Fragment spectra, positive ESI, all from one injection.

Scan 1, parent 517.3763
TALL (>25%) | 97.101 [C7H13+], 125.096 [C8H13O+], 189.112 [C9H17O4+], 227.128 [C12H19O4+], 245.138 [C12H21O5+], 311.257 [C19H35O3+], 454.171, 481.354 [C28H49O6+ loss of 2 H2O]
MEDIUM (5-25%) | 67.055 [C5H7+], 69.070 [C5H9+], 81.070 [C6H9+], 83.086 [C6H11+], 95.086 [C7H11+], 107.086 [C8H11+], 109.101 [C8H13+], 171.102 [C9H15O3+], 431.155, 449.166
Result: Best ion formula, uncertain: C28H53O8+. Eluted at 318 s.

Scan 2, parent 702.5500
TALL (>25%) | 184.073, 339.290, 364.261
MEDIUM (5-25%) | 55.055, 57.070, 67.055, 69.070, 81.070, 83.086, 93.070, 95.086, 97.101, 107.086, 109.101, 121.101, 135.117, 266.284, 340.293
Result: Candidate ion formulas, none certain: C39H76NO9+ (96% of fragment height). The first would be C39H75NO9 as [M+H]+. Assuming C39H76NO9+: assigned ions: 339.290 C21H39O3+, 266.284 C18H36N+, 135.117 C10H15+, 109.101 C8H13+, 107.086 C8H11+, 97.101 C7H13+, 95.086 C7H11+, 93.070 C7H9+, 83.086 C6H11+, 81.070 C6H9+, 69.070 C5H9+, 67.055 C5H7+, 57.070 C4H9+, 55.055 C4H7+. Eluted at 318 s.

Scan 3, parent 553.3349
TALL (>25%) | 67.055 [C5H7+], 81.070 [C6H9+], 95.086 [C7H11+], 97.101 [C7H13+], 107.086 [C8H11+], 109.101 [C8H13+], 125.096 [C8H13O+], 165.091 [C10H13O2+], 193.122 [C12H17O2+], 227.128 [C12H19O4+], 291.195 [C18H27O3+], 367.321 [C23H43O3+ loss of C5H7NaO6]
MEDIUM (5-25%) | 93.070 [C7H9+], 171.102 [C9H15O3+], 189.112 [C9H17O4+], 245.138 [C12H21O5+], 245.190 [C17H25O+], 535.323 [C28H48NaO8+ loss of H2O]
Result: Best ion formula, uncertain: C28H50NaO9+. Eluted at 319 s.

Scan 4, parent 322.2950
TALL (>25%) | 89.060, 151.097 [C6H15O4+ loss of C11H25N]
MEDIUM (5-25%) | 107.070 [C4H11O3+], 133.086
SHORT (<5%) | 57.070 [C4H9+]
Result: [M+NH4]+ of C17H36O4; probably 2-[2-(2-undecoxyethoxy)ethoxy]ethanol, CCCCCCCCCCCOCCOCCOCCO or a near isomer. Eluted at 320 s.
Candidates for C17H36O4 [M+NH4]+, with the chance of each: 2-[2-(2-undecoxyethoxy)ethoxy]ethanol, CCCCCCCCCCCOCCOCCOCCO (0.71); none of these (0.29)

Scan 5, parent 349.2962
TALL (>25%) | 89.060, 133.086, 195.123 [C8H19O5+ loss of C11H22]
MEDIUM (5-25%) | 57.070 [C4H9+], 71.086 [C5H11+], 85.101 [C6H13+], 107.070 [C4H11O3+], 151.097 [C6H15O4+ loss of C13H26O], 177.112
Result: Tentatively 2-[2-[2-(2-undecoxyethoxy)ethoxy]ethoxy]ethanol, CCCCCCCCCCCOCCOCCOCCOCCO or a related isomer (C19H40O5, [M+H]+). Eluted at 320 s.
Candidates for C19H40O5 [M+H]+, with the chance of each: 2-[2-[2-(2-undecoxyethoxy)ethoxy]ethoxy]ethanol, CCCCCCCCCCCOCCOCCOCCOCCO (0.54); 2-[2-[2-[2-(3-methyldecoxy)ethoxy]ethoxy]ethoxy]ethanol, CCCCCCCC(C)CCOCCOCCOCCOCCO (0.05); none of these (0.41)

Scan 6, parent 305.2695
TALL (>25%) | 89.060, 151.097 [C6H15O4+ loss of C11H22]
MEDIUM (5-25%) | 57.070 [C4H9+], 71.086 [C5H11+], 81.070 [C6H9+], 85.101 [C6H13+], 91.054 [C7H7+], 93.070 [C7H9+], 95.086 [C7H11+], 107.070 [C4H11O3+ loss of C13H26O], 107.086 [C8H11+ loss of C9H26O4], 121.101, 133.086
SHORT (<5%) | 109.101 [C8H13+ loss of C9H24O4]
Result: Tentatively 2-[2-(2-undecoxyethoxy)ethoxy]ethanol, CCCCCCCCCCCOCCOCCOCCO or a related isomer (C17H36O4, [M+H]+). Likely class: Organooxygen compounds. Eluted at 321 s.
Candidates for C17H36O4 [M+H]+, with the chance of each: 2-[2-(2-undecoxyethoxy)ethoxy]ethanol, CCCCCCCCCCCOCCOCCOCCO (0.62); none of these (0.38)

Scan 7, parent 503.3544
TALL (>25%) | 503.353 [C25H52NaO8+ (precursor)]
MEDIUM (5-25%) | 81.070 [C6H9+], 83.086 [C6H11+], 93.070 [C7H9+], 95.086 [C7H11+], 97.101 [C7H13+], 107.086 [C8H11+], 109.101 [C8H13+], 121.101, 125.096 [C8H13O+]
SHORT (<5%) | 57.070 [C4H9+], 67.055 [C5H7+], 69.070 [C5H9+], 71.086 [C5H11+], 111.081 [C7H11O+], 123.117 [C9H15+], 133.101 [C10H13+], 135.117 [C10H15+]
Result: C25H52NaO8+; most likely C25H52O8 as [M+Na]+. No structure assigned. Another ion of the same compound would help confirm this. Eluted at 321 s.

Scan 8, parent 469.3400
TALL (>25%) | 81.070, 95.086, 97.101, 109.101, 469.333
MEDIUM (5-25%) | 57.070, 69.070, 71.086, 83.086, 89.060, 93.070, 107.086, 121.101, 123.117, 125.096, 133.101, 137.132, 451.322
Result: Low-mass fragments fit 137.132 C10H17+, 133.101 C10H13+, 123.117 C9H15+, 109.101 C8H13+, 107.086 C8H11+, 97.101 C7H13+, 95.086 C7H11+, 93.070 C7H9+, 89.060 C4H9O2+, 83.086 C6H11+, 81.070 C6H9+, 71.086 C5H11+, 69.070 C5H9+, 57.070 C4H9+. Possible markers: 89.060 (polyethylene glycol unit). Eluted at 321 s.

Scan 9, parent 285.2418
TALL (>25%) | 57.070 [C4H9+], 69.070 [C5H9+], 71.086 [C5H11+], 81.070 [C6H9+], 83.086 [C6H11+], 85.101 [C6H13+], 95.086 [C7H11+ loss of C10H22O3], 97.101 [C7H13+ loss of C10H20O3], 109.101 [C8H13+ loss of C9H20O3], 243.288
MEDIUM (5-25%) | 55.055 [C4H7+], 67.055 [C5H7+], 107.086 [C8H11+ loss of C9H22O3], 121.101, 123.117 [C9H15+ loss of C8H18O3], 127.112 [C8H15O+ loss of C9H18O2], 133.101 [C10H13+ loss of C7H20O3], 242.284
Result: The ion is C17H33O3+. Eluted at 322 s.

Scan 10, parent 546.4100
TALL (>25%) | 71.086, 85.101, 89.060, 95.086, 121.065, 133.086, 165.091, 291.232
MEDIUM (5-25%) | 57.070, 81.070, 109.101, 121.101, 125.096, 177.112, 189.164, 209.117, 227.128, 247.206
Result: Low-mass fragments fit 109.101 C8H13+, 95.086 C7H11+, 89.060 C4H9O2+, 85.101 C6H13+, 81.070 C6H9+, 71.086 C5H11+, 57.070 C4H9+. Possible markers: 89.060 (polyethylene glycol unit). Eluted at 323 s.

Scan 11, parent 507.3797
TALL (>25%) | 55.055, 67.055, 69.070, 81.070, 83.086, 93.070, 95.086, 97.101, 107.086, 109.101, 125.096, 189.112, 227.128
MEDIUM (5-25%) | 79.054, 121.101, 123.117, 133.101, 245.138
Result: Low-mass fragments fit 133.101 C10H13+, 123.117 C9H15+, 109.101 C8H13+, 107.086 C8H11+, 97.101 C7H13+, 95.086 C7H11+, 93.070 C7H9+, 83.086 C6H11+, 81.070 C6H9+, 79.054 C6H7+, 69.070 C5H9+, 67.055 C5H7+, 55.055 C4H7+. Candidate ion formulas, none certain: C27H56O6P+ (100% of fragment height). Eluted at 323 s.

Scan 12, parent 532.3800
TALL (>25%) | 81.070 [C6H9+], 95.086 [C7H11+], 97.101 [C7H13+], 125.096 [C8H13O+], 189.112 [C9H17O4+], 227.128 [C12H19O4+], 245.138 [C12H21O5+], 497.347 [C28H49O7+ loss of H2O + NH3]
MEDIUM (5-25%) | 55.055 [C4H7+], 67.055 [C5H7+], 69.070 [C5H9+], 83.086 [C6H11+], 93.070 [C7H9+], 107.086 [C8H11+], 109.101 [C8H13+], 121.101, 123.117 [C9H15+], 327.253 [C19H35O4+]
Result: Best ion formula, uncertain: C28H54NO8+. Eluted at 324 s.

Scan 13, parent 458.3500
TALL (>25%) | 57.070 [C4H9+], 71.086 [C5H11+], 85.101 [C6H13+], 89.060, 95.086 [C7H11+], 121.065 [C8H9O+], 133.086, 165.091 [C10H13O2+], 209.117 [C12H17O3+], 315.180 [C16H27O6+ loss of C9H21N]
MEDIUM (5-25%) | 81.070 [C6H9+], 93.070 [C7H9+], 107.086 [C8H11+], 109.101 [C8H13+], 121.101, 247.206 [C17H27O+], 291.231, 441.324
Result: Tentatively CCCCCCCCCc1ccc(OCCOCCOCCOCCOCCO)cc1 or a related isomer (C25H44O6, [M+NH4]+). Eluted at 324 s.
Candidates for C25H44O6 [M+NH4]+, with the chance of each: CCCCCCC(C)(C)c1ccc(OCCOCCOCCOCCOCCO)cc1 (0.15); CCCCCCCCCc1ccc(OCCOCCOCCOCCOCCO)cc1 (0.12); none of these (0.73)

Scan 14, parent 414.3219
TALL (>25%) | 71.086 [C5H11+], 85.101 [C6H13+], 89.060, 121.065 [C8H9O+], 133.086, 165.091 [C10H13O2+], 271.154 [C14H23O5+ loss of C9H21N]
MEDIUM (5-25%) | 57.070 [C4H9+], 69.070 [C5H9+], 81.070 [C6H9+], 93.070 [C7H9+], 95.086 [C7H11+], 107.086 [C8H11+], 109.101 [C8H13+], 119.086 [C9H11+], 147.081 [C10H11O+], 177.113, 209.117 [C12H17O3+]
Result: Tentatively nonoxynol 4, CCCCCCCCCc1ccc(OCCOCCOCCOCCO)cc1 or a related isomer (C23H40O5, [M+NH4]+). Eluted at 324 s.
Candidates for C23H40O5 [M+NH4]+, with the chance of each: CCCCCCC(C)(C)c1ccc(OCCOCCOCCOCCO)cc1 (0.30); nonoxynol 4, CCCCCCCCCc1ccc(OCCOCCOCCOCCO)cc1 (0.19); none of these (0.51)

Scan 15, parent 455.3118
TALL (>25%) | 95.086 [C7H11+], 340.277 [C24H36O+•], 381.316 [C27H41O+ loss of H3NaO3], 427.321 [C26H44NaO3+ loss of CO], 455.312 [C27H44NaO4+ (precursor)]
MEDIUM (5-25%) | 69.070 [C5H9+], 81.070 [C6H9+], 89.060, 93.070 [C7H9+], 107.086 [C8H11+], 109.101 [C8H13+], 119.086 [C9H11+], 121.101, 135.117 [C10H15+], 243.174 [C17H23O+], 339.269 [C24H35O+ loss of C3H9NaO3], 409.311, 428.325
Result: Best ion formula, uncertain: C27H44NaO4+. Another ion of the same compound would help confirm this. Eluted at 325 s.

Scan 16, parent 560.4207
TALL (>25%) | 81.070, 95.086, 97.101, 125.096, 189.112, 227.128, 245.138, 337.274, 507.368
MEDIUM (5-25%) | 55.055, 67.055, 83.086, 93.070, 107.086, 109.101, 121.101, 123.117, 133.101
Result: Low-mass fragments fit 133.101 C10H13+, 123.117 C9H15+, 109.101 C8H13+, 107.086 C8H11+, 97.101 C7H13+, 95.086 C7H11+, 93.070 C7H9+, 83.086 C6H11+, 81.070 C6H9+, 67.055 C5H7+, 55.055 C4H7+. Eluted at 325 s.

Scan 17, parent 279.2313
TALL (>25%) | 57.070 [C4H9+], 81.070 [C6H9+ loss of C12H22O2], 95.086 [C7H11+ loss of C11H20O2], 121.101, 149.023
MEDIUM (5-25%) | 55.055 [C4H7+], 67.055 [C5H7+], 69.070 [C5H9+], 79.054 [C6H7+], 83.086 [C6H11+ loss of C12H20O2], 93.070 [C7H9+ loss of C11H22O2], 107.086 [C8H11+ loss of C10H20O2], 109.101 [C8H13+ loss of C10H18O2], 123.117 [C9H15+ loss of C9H16O2], 135.117 [C10H15+ loss of C8H16O2], 149.133 [C11H17+ loss of C7H14O2], 233.226 [C17H29+ loss of CH2O2], 279.232 [C18H31O2+ (precursor)]
Result: The ion is C18H31O2+. May be an in-source fragment. Eluted at 325 s.

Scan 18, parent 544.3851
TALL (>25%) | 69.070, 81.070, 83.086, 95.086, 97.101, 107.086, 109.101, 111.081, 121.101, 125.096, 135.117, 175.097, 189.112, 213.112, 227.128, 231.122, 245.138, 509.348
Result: Losses from the precursor: H2O + NH3 to 509.348. Candidate ion formulas, none certain: C29H54NO8+ (100% of fragment height). Assuming C29H54NO8+: peaks explained: 509.348 C29H49O7+, 245.138 C12H21O5+, 231.122 C11H19O5+, 227.128 C12H19O4+, 213.112 C11H17O4+, 189.112 C9H17O4+, 175.097 C8H15O4+, 135.117 C10H15+, 125.096 C8H13O+, 111.081 C7H11O+, 109.101 C8H13+, 107.086 C8H11+, 97.101 C7H13+, 95.086 C7H11+, 83.086 C6H11+, 81.070 C6H9+, 69.070 C5H9+. Eluted at 326 s.

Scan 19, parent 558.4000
TALL (>25%) | 81.070 [C6H9+], 95.086 [C7H11+], 97.101 [C7H13+], 109.101 [C8H13+], 125.096 [C8H13O+], 189.112 [C9H17O4+], 227.128 [C12H19O4+], 245.138 [C12H21O5+], 279.232 [C18H31O2+], 523.363 [C30H51O7+ loss of H2O + NH3]
MEDIUM (5-25%) | 67.055 [C5H7+], 71.086 [C5H11+], 83.086 [C6H11+], 89.060, 93.070 [C7H9+], 107.086 [C8H11+], 183.138 [C11H19O2+], 353.269 [C21H37O4+]
Result: Best ion formula, uncertain: C30H56NO8+. Eluted at 327 s.

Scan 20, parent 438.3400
TALL (>25%) | 87.044 [C4H7O2+], 89.060 [C4H9O2+], 335.279 [C18H39O5+ loss of C4H9NO2]
MEDIUM (5-25%) | 57.070 [C4H9+], 67.055 [C5H7+], 69.070 [C5H9+], 71.086 [C5H11+], 81.070 [C6H9+], 83.086 [C6H11+], 85.101 [C6H13+], 93.070 [C7H9+], 95.086 [C7H11+], 107.086 [C8H11+], 109.101 [C8H13+], 121.101, 133.086 [C6H13O3+], 135.117 [C10H15+], 195.123 [C8H19O5+]
Result: Best ion formula, uncertain: C22H48NO7+. A better scan would help confirm this. Eluted at 327 s.
Candidates for C22H44O7 [M+NH4]+, with the chance of each: 3,6,9,12,15-Pentaoxaheptacosanoicacid, CCCCCCCCCCCCOCCOCCOCCOCCOCC(=O)O (0.17); none of these (0.83)

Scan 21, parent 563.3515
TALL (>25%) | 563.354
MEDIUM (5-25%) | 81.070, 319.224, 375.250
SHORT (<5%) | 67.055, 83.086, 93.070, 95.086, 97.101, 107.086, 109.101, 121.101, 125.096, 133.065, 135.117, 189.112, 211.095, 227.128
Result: Low-mass fragments fit 135.117 C10H15+, 125.096 C8H13O+, 109.101 C8H13+, 107.086 C8H11+, 97.101 C7H13+, 95.086 C7H11+, 93.070 C7H9+, 83.086 C6H11+, 81.070 C6H9+, 67.055 C5H7+. Eluted at 327 s.

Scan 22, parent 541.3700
TALL (>25%) | 81.070 [C6H9+], 95.086 [C7H11+], 97.101 [C7H13+], 125.096 [C8H13O+], 183.138 [C11H19O2+], 189.112 [C9H17O4+], 227.128 [C12H19O4+], 245.138 [C12H21O5+], 279.232 [C18H31O2+], 523.363 [C30H51O7+ loss of H2O]
MEDIUM (5-25%) | 67.055 [C5H7+], 69.070 [C5H9+], 83.086 [C6H11+], 93.070 [C7H9+], 107.086 [C8H11+], 109.101 [C8H13+], 121.101, 153.127 [C10H17O+]
Result: Best ion formula, uncertain: C30H53O8+. Eluted at 328 s.

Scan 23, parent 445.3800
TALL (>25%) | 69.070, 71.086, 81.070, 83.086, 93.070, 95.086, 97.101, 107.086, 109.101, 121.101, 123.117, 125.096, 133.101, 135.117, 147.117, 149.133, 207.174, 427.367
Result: Candidate ion formulas, none certain: C28H49N2O2+ (100% of fragment height). The first would be C28H48N2O2 as [M+H]+. Assuming C28H49N2O2+: main product ions: 427.367 C28H47N2O+, 207.174 C14H23O+, 149.133 C11H17+, 147.117 C11H15+, 135.117 C10H15+, 133.101 C10H13+, 125.096 C8H13O+, 123.117 C9H15+, 109.101 C8H13+, 107.086 C8H11+, 97.101 C7H13+, 95.086 C7H11+, 93.070 C7H9+, 83.086 C6H11+, 81.070 C6H9+, 71.086 C5H11+, 69.070 C5H9+. Eluted at 328 s.

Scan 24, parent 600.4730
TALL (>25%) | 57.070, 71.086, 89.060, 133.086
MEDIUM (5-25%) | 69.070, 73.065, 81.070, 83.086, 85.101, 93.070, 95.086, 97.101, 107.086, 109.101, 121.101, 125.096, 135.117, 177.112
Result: Low-mass fragments fit 135.117 C10H15+, 109.101 C8H13+, 107.086 C8H11+, 97.101 C7H13+, 95.086 C7H11+, 93.070 C7H9+, 89.060 C4H9O2+, 85.101 C6H13+, 83.086 C6H11+, 81.070 C6H9+, 73.065 C4H9O+, 71.086 C5H11+, 69.070 C5H9+, 57.070 C4H9+. Possible markers: 89.060 (polyethylene glycol unit). Eluted at 328 s.

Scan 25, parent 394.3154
TALL (>25%) | 87.044 [C4H7O2+], 89.060 [C4H9O2+]
MEDIUM (5-25%) | 57.070 [C4H9+], 71.086 [C5H11+], 81.070 [C6H9+], 85.101 [C6H13+], 95.086 [C7H11+], 133.086 [C6H13O3+], 151.097 [C6H15O4+], 291.253 [C16H35O4+ loss of C4H9NO2]
SHORT (<5%) | 69.070 [C5H9+], 103.039 [C4H7O3+], 195.123 [C8H19O5+ loss of C12H25NO]
Result: Best ion formula, uncertain: C20H44NO6+. Eluted at 328 s.
Candidates for C20H40O6 [M+NH4]+, with the chance of each: methyl 3-[2-[2-(2-decoxyethoxy)ethoxy]ethoxy]propanoate, CCCCCCCCCCOCCOCCOCCOCCC(=O)OC (0.27); 4-[2-[2-(2-decoxyethoxy)ethoxy]ethoxy]butanoic acid, CCCCCCCCCCOCCOCCOCCOCCCC(=O)O (0.03); none of these (0.70)

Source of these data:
Sample origin: Homo sapiens
Mass spectrometer: Q Exactive
Clinical group: healthy
Method: C18 positive ESI, Q Exactive
Material: vagina
Extract: ethanol-water (9:1)
Title: Amerindians UrbanizationGradient
Tags: feces, urine, skin, urban
Repository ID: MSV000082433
